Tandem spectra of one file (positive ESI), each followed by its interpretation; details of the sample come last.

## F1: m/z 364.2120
abundant: 364.215 [C20H30NO5+ (precursor)]
less abundant: 74.097 [C4H12N+] / 332.186 [C19H26NO4+ (loss of CH4O)]
low abundance: 109.065 [C7H9O+] / 110.060 [C6H8NO+] / 124.112 [C8H14N+] / 137.060 [C8H9O2+] / 152.070 [C8H10NO2+] / 258.112 / 272.093 / 274.109 / 290.104 / 300.127 / 303.135 / 318.098 / 318.137 / 346.090 / 346.133
Assignment: Ion C20H30NO5+, likely [M+H]+ of C20H29NO5; structure open. Estimated probability 0.75. Eluted at 144 s.

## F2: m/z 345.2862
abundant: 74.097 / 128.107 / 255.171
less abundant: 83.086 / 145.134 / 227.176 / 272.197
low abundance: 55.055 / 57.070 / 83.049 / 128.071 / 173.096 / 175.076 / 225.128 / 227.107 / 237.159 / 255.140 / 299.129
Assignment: Fragments with one fitting formula: 145.134 C7H17N2O+, 128.107 C7H14NO+, 128.071 C6H10NO2+, 83.086 C6H11+, 74.097 C4H12N+. Tentative formulas, best first: C17H37N4O3+ (score 0.32, explains 57%). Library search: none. Eluted at 144 s.

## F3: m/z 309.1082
abundant: 124.076 [C7H10NO+] / 175.075 [C11H11O2+] / 263.139 / 291.097 / 291.134 / 309.105
less abundant: 147.081 [C10H11O+] / 159.080 [C11H11O+] / 162.092 [C10H12NO+] / 173.096 [C12H13O+] / 189.091 [C12H13O2+] / 203.070 / 203.107 [C13H15O2+] / 217.084 / 218.082 [C12H12NO3+ (loss of C2H5NO3)] / 246.078 [C13H12NO4+ (loss of CH5NO2)] / 246.112 / 263.093
Assignment: Ion C14H17N2O6+, likely [M+H]+ of C14H16N2O6; structure open. A better scan would help confirm this. Estimated probability 0.72. Eluted at 146 s.

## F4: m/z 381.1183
abundant: 74.097
less abundant: 109.065 [C7H9O+] / 173.096 [C12H13O+] / 187.076 [C12H11O2+] / 187.112 [C13H15O+] / 201.092 [C13H13O2+] / 213.091 [C14H13O2+] / 217.086 [C13H13O3+] / 227.070 / 229.085 / 231.101 [C14H15O3+] / 245.118 [C15H17O3+] / 273.112 [C16H17O4+] / 301.107 [C17H17O5+ (loss of CH4O4)] / 319.082 [C16H15O7+ (loss of C2H6O2)] / 319.120 / 347.116 / 365.128
Assignment: Ion C18H21O9+, likely [M+H]+ of C18H20O9; structure open. Estimated probability 0.89. Eluted at 147 s.

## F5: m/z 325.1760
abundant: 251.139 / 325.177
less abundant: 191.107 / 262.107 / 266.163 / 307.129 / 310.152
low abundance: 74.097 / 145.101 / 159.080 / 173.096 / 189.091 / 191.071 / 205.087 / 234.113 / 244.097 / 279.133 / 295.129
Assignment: Reads as calcium adduct ion (CaC10H29N4O5+). Estimated probability 0.70. Eluted at 147 s.

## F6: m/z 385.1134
abundant: 74.097
less abundant: 161.096 [C11H13O+] / 163.076 [C10H11O2+] / 185.097 [C13H13O+] / 187.076 [C12H11O2+] / 189.093 [C12H13O2+] / 203.107 [C13H15O2+] / 219.066 [C12H11O4+] / 231.102 [C14H15O3+] / 233.081 [C13H13O4+] / 247.097 [C14H15O4+] / 275.092 [C15H15O5+] / 303.088 [C16H15O6+ (loss of CH6O4)] / 305.156 / 321.098 [C16H17O7+ (loss of CH2O2 + H2O)]
low abundance: 83.050 [C5H7O+] / 109.065 [C7H9O+] / 189.055 [C11H9O3+]
Assignment: Ion C17H21O10+, likely [M+H]+ of C17H20O10; structure open. A better scan would help confirm this. Estimated probability 0.77. Eluted at 147 s.

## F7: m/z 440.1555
abundant: 74.097 [C4H12N+]
less abundant: 218.220
low abundance: 57.071 [C4H9+] / 95.050 [C6H7O+] / 121.027 / 127.066 / 175.076 [C11H11O2+] / 218.194 / 251.109 / 258.117 / 271.097 / 303.331 / 316.123 / 330.098 [C17H16NO6+] / 376.103 [C18H18NO8+ (loss of C2H8O2)] / 377.126
Assignment: Ion formula probably C20H26NO10+. This ion alone may not settle the call. Estimated probability 0.78. Eluted at 148 s.

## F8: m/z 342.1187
abundant: 74.097 [C4H12N+]
less abundant: 164.070 [C9H10NO2+] / 218.034 / 232.100 / 250.107 / 278.103 [C14H16NO5+ (loss of CH2O2 + H2O)] / 296.114 [C14H18NO6+ (loss of CH2O2)] / 303.327 / 306.098 [C15H16NO6+ (loss of 2 H2O)] / 324.108 / 324.143 / 342.120 [C15H20NO8+ (precursor)]
low abundance: 110.061 [C6H8NO+] / 178.086 [C10H12NO2+] / 217.086 [C13H13O3+] / 218.083 [C12H12NO3+] / 260.094 / 307.118
Assignment: Ion C15H20NO8+, likely [M+H]+ of C15H19NO8; structure open. Estimated probability 0.71. Eluted at 149 s.

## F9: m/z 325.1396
abundant: 251.139 [C13H19N2O3+ (loss of C2H2O3)] / 266.163 / 307.128 / 310.152 / 325.137 [C15H21N2O6+ (precursor)]
less abundant: 74.097 [C4H12N+] / 147.081 [C10H11O+] / 173.096 [C12H13O+] / 175.075 [C11H11O2+] / 187.075 / 191.106 / 205.085 / 215.107 [C14H15O2+] / 234.111 / 261.121 / 262.108 [C14H16NO4+ (loss of CH5NO2)] / 279.136 / 280.118
Assignment: Ion formula probably C15H21N2O6+. Estimated probability 0.59. Eluted at 149 s.

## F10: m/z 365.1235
abundant: 74.097 / 143.086 [C11H11+] / 157.101 [C12H13+] / 159.081 [C11H11O+] / 173.096 [C12H13O+] / 185.096 [C13H13O+] / 201.092 [C13H13O2+] / 213.091 [C14H13O2+] / 227.106 [C15H15O2+] / 231.102 [C14H15O3+] / 241.086 [C15H13O3+] / 255.102 [C16H15O3+] / 273.114 [C16H17O4+ (loss of C2H4O4)] / 301.110 / 319.124 / 347.119 / 347.161 / 365.125 [C18H21O8+ (precursor)]
Assignment: Ion C18H21O8+, likely [M+H]+ of C18H20O8; structure open. Estimated probability 0.87. Eluted at 151 s.
Ranked candidates for C18H20O8 [M+H]+: CC(O)C1OC(=O)C=C2C3(C)C4OC4C(O)C4(C)C(=O)OC(C43)C3OC213 (0.10); not listed (0.90)

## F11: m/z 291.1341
abundant: 291.134 [C15H19N2O4+ (precursor)]
less abundant: 187.087 [C11H11N2O+] / 273.086 / 274.107 [C15H16NO4+ (loss of NH3)]
low abundance: 121.065 [C8H9O+] / 131.086 [C10H11+] / 145.101 [C11H13+] / 157.101 [C12H13+] / 173.096 [C12H13O+] / 185.096 / 203.107 [C13H15O2+ (loss of C2H4N2O2)] / 230.117 [C14H16NO2+ (loss of CH3NO2)] / 231.111 / 245.085 / 245.124 / 246.113 [C14H16NO3+ (loss of CH3NO)] / 256.097 [C15H14NO3+ (loss of H2O + NH3)] / 273.122
Assignment: The ion is C15H19N2O4+. A better scan would help confirm this. Estimated probability 0.92. Eluted at 152 s.

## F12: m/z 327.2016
abundant: 89.060 [C4H9O2+]
less abundant: 74.097 / 133.086 [C6H13O3+] / 327.206 [C14H31O8+ (precursor)]
low abundance: 131.085 [C10H11+] / 137.060 [C8H9O2+] / 147.081 [C10H11O+] / 151.076 [C9H11O2+] / 161.096 [C11H13O+] / 175.075 [C11H11O2+] / 177.091 [C11H13O2+] / 189.092 / 203.070 / 217.087 / 219.101 / 235.097 / 245.081 / 263.094
Assignment: Tentatively heptaethylene glycol, OCCOCCOCCOCCOCCOCCOCCO or a related isomer (C14H30O8, [M+H]+). Estimated probability 0.67. Eluted at 153 s.
Ranked candidates for C14H30O8 [M+H]+: heptaethylene glycol, OCCOCCOCCOCCOCCOCCOCCO (0.13); not listed (0.87)

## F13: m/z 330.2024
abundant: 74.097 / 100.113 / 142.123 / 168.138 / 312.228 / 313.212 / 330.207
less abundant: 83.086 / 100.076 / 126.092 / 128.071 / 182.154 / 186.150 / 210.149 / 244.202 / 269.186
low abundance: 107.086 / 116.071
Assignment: Neutral losses: C3H2O3 to 244.202. Fragments with one fitting formula: 142.123 C8H16NO+, 128.071 C6H10NO2+, 126.092 C7H12NO+, 116.071 C5H10NO2+, 107.086 C8H11+, 100.113 C6H14N+, 100.076 C5H10NO+, 83.086 C6H11+, 74.097 C4H12N+. No formula scored well. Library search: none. Eluted at 154 s.

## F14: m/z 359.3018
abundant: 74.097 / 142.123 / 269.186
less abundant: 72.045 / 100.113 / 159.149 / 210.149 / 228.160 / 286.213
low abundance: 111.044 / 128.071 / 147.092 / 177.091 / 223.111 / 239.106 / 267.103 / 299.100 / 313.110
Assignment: Fragments with one fitting formula: 147.092 C9H11N2+, 142.123 C8H16NO+, 128.071 C6H10NO2+, 100.113 C6H14N+, 74.097 C4H12N+. Tentative formulas, best first: C18H39N4O3+ (score 0.18, explains 49%). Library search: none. Eluted at 155 s.

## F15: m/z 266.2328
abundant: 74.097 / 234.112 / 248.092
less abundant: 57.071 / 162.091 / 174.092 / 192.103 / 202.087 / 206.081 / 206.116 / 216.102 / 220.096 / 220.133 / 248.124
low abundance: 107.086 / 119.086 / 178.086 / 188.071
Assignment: Ion formula probably C13H32NO4+. This spectrum alone may not be enough to confirm it. Eluted at 156 s.

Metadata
Source given for the study: environmental samples
MS platform: Q Exactive HF
Preparation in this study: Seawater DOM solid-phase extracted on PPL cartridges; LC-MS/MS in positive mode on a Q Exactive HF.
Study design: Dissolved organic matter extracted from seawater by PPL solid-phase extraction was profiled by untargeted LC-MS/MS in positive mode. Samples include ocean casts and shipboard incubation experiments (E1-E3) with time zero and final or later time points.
Method: LC-MS/MS positive mode, Q Exactive HF
Material: seawater dissolved organic matter
Setting: incubation experiment E3
Extract: PPL solid-phase extraction
Study: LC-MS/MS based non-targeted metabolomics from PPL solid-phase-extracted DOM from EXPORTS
Tags: DOM, LC-MS/MS
